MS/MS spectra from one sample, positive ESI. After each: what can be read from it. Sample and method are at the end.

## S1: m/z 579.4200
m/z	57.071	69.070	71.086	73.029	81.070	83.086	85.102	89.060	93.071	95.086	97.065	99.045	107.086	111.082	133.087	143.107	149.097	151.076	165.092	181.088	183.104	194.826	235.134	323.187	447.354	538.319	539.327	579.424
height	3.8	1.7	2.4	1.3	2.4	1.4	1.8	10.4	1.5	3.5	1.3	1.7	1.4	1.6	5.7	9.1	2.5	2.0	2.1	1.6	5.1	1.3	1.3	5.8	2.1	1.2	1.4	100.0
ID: By mass alone: 95.086 C7H11+, 89.060 C4H9O2+, 57.071 C4H9+. Often a marker: 89.060 (polyethylene glycol unit); isomers are possible. RT = 350 s

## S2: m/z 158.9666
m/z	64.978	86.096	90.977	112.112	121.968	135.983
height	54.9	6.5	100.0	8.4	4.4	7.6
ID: Tentative formulas, best first: C5H4O2PS+, score 0.08. RT = 356 s

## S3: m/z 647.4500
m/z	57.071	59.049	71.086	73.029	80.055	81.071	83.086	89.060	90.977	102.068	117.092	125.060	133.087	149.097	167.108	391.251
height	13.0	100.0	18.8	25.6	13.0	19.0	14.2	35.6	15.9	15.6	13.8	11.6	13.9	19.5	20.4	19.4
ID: By mass alone: 89.060 C4H9O2+, 73.029 C3H5O2+, 59.049 C3H7O+. Often a marker: 89.060 (polyethylene glycol unit); isomers are possible. Tentative formulas, best first: C38H63O8+, score 0.32. RT = 361 s

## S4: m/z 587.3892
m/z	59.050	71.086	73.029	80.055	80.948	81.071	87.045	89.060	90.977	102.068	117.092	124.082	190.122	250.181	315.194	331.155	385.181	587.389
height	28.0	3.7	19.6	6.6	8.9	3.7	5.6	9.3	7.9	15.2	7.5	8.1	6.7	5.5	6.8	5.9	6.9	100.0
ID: By mass alone: 89.060 C4H9O2+, 73.029 C3H5O2+, 59.050 C3H7O+. Often a marker: 89.060 (polyethylene glycol unit); isomers are possible. RT = 365 s

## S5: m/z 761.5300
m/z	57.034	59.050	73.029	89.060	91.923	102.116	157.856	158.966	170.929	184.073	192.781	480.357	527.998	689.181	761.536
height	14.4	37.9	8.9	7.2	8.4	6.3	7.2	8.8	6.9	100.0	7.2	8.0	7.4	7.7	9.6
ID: By mass alone: 73.029 C3H5O2+, 59.050 C3H7O+, 57.034 C3H5O+. RT = 373 s

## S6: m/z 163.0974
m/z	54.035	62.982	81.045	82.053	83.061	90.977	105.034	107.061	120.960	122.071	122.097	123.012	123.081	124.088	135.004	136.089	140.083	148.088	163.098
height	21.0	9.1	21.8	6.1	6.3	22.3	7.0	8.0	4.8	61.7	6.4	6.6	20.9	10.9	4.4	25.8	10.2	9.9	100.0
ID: The ion is C8H11N4+. This scan alone may not settle the call. RT = 396 s

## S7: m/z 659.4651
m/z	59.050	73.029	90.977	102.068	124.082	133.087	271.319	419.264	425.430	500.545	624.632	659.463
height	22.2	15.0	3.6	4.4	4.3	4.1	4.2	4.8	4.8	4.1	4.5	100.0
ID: By mass alone: 73.029 C3H5O2+, 59.050 C3H7O+. RT = 402 s

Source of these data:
Species: Homo sapiens
MS platform: Q Exactive
Study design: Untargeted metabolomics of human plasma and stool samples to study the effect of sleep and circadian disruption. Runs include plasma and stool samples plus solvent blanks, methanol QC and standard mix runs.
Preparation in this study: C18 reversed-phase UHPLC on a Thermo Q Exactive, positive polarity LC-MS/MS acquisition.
Method: C18 RP-UHPLC, positive mode, Q Exactive
Material: feces
Project: ONR HumanStudy
Keywords: Sleep
